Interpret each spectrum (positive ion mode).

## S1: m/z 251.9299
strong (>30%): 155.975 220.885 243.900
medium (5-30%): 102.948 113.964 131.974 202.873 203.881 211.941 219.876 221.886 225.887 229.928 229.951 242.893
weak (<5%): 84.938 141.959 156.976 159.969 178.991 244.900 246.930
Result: Reads as inorganic or metal-containing ion. tR 474 s.

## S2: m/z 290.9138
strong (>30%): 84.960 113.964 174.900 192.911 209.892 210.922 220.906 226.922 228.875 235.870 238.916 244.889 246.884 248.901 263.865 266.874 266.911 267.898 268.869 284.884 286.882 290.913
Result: Reads as inorganic or metal-containing ion. tR 471 s.

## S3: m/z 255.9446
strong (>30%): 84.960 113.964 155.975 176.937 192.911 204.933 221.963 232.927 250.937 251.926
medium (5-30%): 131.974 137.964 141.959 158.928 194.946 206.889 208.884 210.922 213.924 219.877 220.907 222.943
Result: Reads as inorganic or metal-containing ion. tR 473 s.

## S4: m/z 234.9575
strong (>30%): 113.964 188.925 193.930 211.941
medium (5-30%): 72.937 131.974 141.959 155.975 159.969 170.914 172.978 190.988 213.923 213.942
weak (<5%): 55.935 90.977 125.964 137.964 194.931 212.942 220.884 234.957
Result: Reads as inorganic or metal-containing ion. tR 472 s.

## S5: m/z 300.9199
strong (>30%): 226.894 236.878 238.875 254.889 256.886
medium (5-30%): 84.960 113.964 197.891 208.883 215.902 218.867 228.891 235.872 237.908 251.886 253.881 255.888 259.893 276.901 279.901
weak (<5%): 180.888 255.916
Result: Reads as inorganic or metal-containing ion. tR 473 s.

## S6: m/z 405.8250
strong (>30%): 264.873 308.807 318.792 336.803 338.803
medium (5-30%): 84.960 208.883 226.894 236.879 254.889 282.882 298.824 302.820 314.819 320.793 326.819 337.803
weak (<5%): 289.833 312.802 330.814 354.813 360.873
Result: Reads as inorganic or metal-containing ion. tR 471 s.

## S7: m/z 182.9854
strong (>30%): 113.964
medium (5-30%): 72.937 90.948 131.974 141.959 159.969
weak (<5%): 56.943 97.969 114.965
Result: Reads as inorganic or metal-containing ion. tR 473 s.

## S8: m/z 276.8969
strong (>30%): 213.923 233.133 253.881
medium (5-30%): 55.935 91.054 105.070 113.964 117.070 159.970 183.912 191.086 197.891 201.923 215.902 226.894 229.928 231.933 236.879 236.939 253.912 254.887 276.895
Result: Reads as inorganic or metal-containing ion. tR 474 s.

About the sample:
Acquired on: Q Exactive
Preparation in this study: C18 reversed-phase UHPLC, Thermo Q Exactive, positive mode LC-MS/MS.
Method: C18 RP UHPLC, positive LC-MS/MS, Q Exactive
Run type: standard
Material: standard mix
Project: Kulomo-related molecule 94NPD1
Tags: kulomo, metabolite
